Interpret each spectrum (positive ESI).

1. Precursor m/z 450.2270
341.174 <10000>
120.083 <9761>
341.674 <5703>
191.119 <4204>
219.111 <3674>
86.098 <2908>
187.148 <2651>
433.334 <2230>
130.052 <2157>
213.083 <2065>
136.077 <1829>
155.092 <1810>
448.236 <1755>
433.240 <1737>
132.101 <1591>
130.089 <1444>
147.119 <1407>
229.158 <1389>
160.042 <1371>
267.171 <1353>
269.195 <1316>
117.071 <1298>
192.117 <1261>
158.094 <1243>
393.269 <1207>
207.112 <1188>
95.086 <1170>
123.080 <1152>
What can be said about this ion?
Small ions: 95.086 C7H11+, 86.098 C5H12N+. Eluted at 230 s.

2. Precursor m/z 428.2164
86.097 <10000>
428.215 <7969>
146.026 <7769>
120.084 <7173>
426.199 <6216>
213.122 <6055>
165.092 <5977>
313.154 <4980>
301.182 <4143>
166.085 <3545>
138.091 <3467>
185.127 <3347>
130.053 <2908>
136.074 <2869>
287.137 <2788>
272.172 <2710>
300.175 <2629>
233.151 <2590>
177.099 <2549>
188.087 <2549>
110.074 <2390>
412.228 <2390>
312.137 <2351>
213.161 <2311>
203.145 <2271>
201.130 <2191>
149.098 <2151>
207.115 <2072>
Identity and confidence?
Best ion formula, uncertain: C23H30N3O5+. Another ion of the same compound would help confirm this. Eluted at 232 s.
Peaks:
- 86.097 C5H12N+
- 136.074 C8H10NO+
- 138.091 C8H12NO+
- 165.092 C10H13O2+
- 166.085 C9H12NO2+
- 185.127 C9H17N2O2+
- 213.122 C10H17N2O3+
- 213.161 C11H21N2O2+
- 287.137 C16H19N2O3+
- 300.175 C22H22N+
- 313.154 C18H21N2O3+
- 428.215 C23H30N3O5+ (precursor)

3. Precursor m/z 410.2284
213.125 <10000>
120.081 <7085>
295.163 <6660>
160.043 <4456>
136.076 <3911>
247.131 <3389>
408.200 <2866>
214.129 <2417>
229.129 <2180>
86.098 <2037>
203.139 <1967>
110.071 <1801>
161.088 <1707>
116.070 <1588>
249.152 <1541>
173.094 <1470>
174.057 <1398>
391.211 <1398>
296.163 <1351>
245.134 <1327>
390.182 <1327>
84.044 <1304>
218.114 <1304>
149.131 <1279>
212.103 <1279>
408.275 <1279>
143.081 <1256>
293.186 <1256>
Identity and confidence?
Small ions: 120.081 C8H10N+, 116.070 C5H10NO2+, 86.098 C5H12N+. Eluted at 232 s.

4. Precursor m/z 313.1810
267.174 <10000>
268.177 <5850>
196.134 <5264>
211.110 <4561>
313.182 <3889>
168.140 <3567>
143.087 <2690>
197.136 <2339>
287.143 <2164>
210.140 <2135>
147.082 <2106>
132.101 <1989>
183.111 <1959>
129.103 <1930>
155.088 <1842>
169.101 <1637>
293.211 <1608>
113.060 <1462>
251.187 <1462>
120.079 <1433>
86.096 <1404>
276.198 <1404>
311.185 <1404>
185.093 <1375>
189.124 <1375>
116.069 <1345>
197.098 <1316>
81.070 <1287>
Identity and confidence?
Neutral losses: CH2O2 to 267.174. Small ions: 116.069 C5H10NO2+, 86.096 C5H12N+, 81.070 C6H9+. Eluted at 233 s.

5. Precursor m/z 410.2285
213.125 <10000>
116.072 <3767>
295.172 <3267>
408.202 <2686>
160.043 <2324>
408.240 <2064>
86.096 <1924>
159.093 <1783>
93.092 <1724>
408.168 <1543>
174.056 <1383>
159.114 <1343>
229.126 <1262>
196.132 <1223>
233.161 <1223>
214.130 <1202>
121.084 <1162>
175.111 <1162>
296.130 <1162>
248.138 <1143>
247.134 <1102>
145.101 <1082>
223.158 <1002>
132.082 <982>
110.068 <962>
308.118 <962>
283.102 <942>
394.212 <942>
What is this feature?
Small ions: 116.072 C5H10NO2+, 86.096 C5H12N+. Eluted at 233 s.

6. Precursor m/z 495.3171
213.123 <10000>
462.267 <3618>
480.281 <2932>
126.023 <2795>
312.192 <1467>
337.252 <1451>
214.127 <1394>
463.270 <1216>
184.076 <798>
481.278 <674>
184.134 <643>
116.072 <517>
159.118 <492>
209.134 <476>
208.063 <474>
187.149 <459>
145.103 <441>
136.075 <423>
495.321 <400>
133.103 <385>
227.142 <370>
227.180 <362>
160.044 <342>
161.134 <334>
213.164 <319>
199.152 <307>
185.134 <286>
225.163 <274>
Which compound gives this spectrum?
Best ion formula, uncertain: C25H43N4O6+. Eluted at 234 s.
Peaks:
- 116.072 C5H10NO2+
- 136.075 C8H10NO+
- 159.118 C12H15+
- 184.076 C12H10NO+
- 184.134 C10H18NO2+
- 187.149 C14H19+
- 209.134 C16H17+
- 213.123 C10H17N2O3+
- 312.192 C15H26N3O4+
- 495.321 C25H43N4O6+ (precursor)

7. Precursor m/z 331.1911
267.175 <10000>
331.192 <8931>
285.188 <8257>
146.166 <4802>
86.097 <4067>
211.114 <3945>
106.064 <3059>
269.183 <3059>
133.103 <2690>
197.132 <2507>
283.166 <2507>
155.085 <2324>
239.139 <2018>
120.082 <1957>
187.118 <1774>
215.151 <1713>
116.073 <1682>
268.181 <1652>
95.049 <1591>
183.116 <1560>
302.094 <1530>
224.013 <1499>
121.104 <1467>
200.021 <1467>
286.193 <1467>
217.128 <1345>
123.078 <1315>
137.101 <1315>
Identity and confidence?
Neutral losses: CH2O2 to 285.188, CH2O2 + H2O to 267.175. Small ions: 146.166 C7H20N3+, 86.097 C5H12N+. Eluted at 234 s.

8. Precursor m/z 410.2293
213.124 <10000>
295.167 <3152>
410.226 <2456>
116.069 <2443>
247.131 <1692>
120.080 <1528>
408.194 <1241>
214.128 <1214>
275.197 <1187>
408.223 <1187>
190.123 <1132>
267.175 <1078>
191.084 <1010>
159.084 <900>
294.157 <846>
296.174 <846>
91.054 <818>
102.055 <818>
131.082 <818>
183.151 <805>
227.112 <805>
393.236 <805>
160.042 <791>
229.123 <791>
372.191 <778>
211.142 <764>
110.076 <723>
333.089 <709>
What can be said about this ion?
Candidate ion formulas, none certain: C20H32N3O6+, score 0.12. Small ions: 116.069 C5H10NO2+, 102.055 C4H8NO2+. Eluted at 234 s.

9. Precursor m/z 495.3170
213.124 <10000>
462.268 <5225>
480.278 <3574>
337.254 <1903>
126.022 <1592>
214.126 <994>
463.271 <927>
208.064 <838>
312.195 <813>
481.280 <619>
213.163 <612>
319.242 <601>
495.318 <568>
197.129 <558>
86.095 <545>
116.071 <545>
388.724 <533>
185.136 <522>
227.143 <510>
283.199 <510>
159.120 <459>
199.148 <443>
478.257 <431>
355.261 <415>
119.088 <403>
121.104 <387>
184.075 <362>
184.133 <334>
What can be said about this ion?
Best ion formula, uncertain: C25H43N4O6+. Eluted at 235 s.
Peaks:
- 86.095 C5H12N+
- 116.071 C5H10NO2+
- 197.129 C10H17N2O2+
- 199.148 C15H19+
- 213.124 C10H17N2O3+
- 213.163 C16H21+
- 227.143 C16H19O+
- 312.195 C15H26N3O4+
- 495.318 C25H43N4O6+ (precursor)

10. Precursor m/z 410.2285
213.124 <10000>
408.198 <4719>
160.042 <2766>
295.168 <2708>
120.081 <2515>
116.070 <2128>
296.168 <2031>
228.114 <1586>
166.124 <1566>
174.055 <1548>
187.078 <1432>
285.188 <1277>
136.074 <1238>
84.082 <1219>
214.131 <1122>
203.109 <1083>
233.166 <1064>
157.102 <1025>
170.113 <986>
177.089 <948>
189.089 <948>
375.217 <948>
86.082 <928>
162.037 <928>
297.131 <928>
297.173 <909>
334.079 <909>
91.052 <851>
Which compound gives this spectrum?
Small ions: 157.102 C12H13+, 116.070 C5H10NO2+, 84.082 C5H10N+. Eluted at 235 s.

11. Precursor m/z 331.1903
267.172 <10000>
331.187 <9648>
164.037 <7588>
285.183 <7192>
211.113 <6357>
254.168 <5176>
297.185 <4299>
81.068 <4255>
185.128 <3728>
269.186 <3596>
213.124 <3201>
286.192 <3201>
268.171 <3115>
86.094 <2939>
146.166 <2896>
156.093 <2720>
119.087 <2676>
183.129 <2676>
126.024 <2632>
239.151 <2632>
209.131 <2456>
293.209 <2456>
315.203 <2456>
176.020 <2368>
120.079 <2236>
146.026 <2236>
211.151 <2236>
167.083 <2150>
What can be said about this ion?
Neutral losses: CH2O2 to 285.183, CH2O2 + H2O to 267.172. Small ions: 146.166 C7H20N3+. Eluted at 236 s.

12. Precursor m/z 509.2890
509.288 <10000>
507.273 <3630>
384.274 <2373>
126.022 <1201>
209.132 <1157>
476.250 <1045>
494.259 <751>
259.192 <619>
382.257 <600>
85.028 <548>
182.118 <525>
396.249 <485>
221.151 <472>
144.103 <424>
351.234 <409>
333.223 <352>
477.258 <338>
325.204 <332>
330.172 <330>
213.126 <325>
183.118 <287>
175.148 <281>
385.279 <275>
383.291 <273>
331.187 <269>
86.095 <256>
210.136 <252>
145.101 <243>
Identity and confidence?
Likely formula C23H44N2O8S ([M+H]+, ion C23H45N2O8S+). Eluted at 237 s.
Peaks:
- 85.028 C4H5O2+
- 86.095 C5H12N+
- 126.022 C2H8NO3S+
- 144.103 C7H14NO2+
- 145.101 C11H13+
- 175.148 C13H19+
- 182.118 C10H16NO2+
- 213.126 C15H17O+
- 259.192 C14H27O4+
- 330.172 C16H28NO4S+
- 382.257 C21H36NO5+
- 383.291 C21H39N2O4+
- 384.274 C21H38NO5+
- 477.258 C22H41N2O7S+
- 509.288 C23H45N2O8S+ (precursor)
Structure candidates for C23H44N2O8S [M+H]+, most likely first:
- 0.21 C[N+](C)(C)CC(CC(=O)[O-])OC(=O)CCCCCCCCCCCCC(=O)NCCS(=O)(=O)O (in silico)
- 0.79 other

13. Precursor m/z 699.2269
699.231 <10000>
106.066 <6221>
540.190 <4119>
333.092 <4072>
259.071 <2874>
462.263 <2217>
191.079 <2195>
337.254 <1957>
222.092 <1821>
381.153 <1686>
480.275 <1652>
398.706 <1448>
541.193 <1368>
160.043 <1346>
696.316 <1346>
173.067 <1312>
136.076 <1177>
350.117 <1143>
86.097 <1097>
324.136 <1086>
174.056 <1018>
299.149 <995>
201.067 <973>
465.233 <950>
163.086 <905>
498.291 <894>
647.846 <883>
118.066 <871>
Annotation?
Tentatively CC1(C)SC(C(NC(=O)C(N)c2ccccc2)C(=O)NC(C(=O)NC2C(=O)N3C2SC(C)(C)C3C(=O)O)c2ccccc2)NC1C(=O)O or a related isomer (C32H38N6O8S2, [M+H]+). Eluted at 237 s.
Peaks:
- 86.097 C5H12N+
- 106.066 C7H8N+
- 118.066 C8H8N+
- 136.076 C8H10NO+
- 160.043 C6H10NO2S+
- 163.086 C9H11N2O+
- 173.067 C5H9N4O3+
- 174.056 C10H8NO2+
- 498.291 C30H36N5O2+
- 699.231 C32H39N6O8S2+ (precursor)
Structure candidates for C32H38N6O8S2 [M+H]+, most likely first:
- 0.68 CC1(C)SC(C(NC(=O)C(N)c2ccccc2)C(=O)NC(C(=O)NC2C(=O)N3C2SC(C)(C)C3C(=O)O)c2ccccc2)NC1C(=O)O
- 0.32 other

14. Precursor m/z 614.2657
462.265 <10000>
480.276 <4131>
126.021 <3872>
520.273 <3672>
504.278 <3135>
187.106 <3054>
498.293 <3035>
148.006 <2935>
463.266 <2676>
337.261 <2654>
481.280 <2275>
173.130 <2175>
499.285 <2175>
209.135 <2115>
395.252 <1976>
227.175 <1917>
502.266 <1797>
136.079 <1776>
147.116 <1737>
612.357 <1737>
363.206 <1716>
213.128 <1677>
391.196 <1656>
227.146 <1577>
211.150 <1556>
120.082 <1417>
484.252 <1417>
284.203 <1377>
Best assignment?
Best ion formula, uncertain: C26H48NO11S2+. Another ion of the same compound would help confirm this. Eluted at 237 s.
Peaks:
- 120.082 C8H10N+
- 126.021 C2H8NO3S+
- 136.079 C5H14NOS+
- 147.116 C11H15+
- 148.006 C4H6NO3S+
- 173.130 C13H17+
- 209.135 C13H21S+
- 211.150 C13H23S+
- 213.128 C15H17O+
- 227.146 C13H23OS+
- 363.206 C18H35O3S2+
- 481.280 C23H45O8S+
- 499.285 C26H43O9+

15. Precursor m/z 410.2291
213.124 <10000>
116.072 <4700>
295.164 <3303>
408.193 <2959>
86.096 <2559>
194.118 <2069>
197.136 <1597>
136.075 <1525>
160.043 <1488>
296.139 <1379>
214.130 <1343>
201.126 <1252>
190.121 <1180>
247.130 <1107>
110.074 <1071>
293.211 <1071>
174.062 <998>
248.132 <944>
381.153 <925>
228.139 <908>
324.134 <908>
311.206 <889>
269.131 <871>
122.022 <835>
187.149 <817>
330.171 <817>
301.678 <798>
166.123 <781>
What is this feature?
Small ions: 116.072 C5H10NO2+, 86.096 C5H12N+. Eluted at 237 s.

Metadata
Sample origin: Mus musculus
Acquired on: maXis
Sample metadata: treatment: high-fat diet; strain: C57Bl/6; health: NASH, obesity, HCC,CD8KO, ABX; antibiotics: ampicillin, vancomycin, neomycin, metronidazole; genotype: Cd8a knockout; material: feces; time: 11 months; method: reverse phase C18, ESI positive, maXis Impact HD; extract: ethanol-water (9:1)
Project: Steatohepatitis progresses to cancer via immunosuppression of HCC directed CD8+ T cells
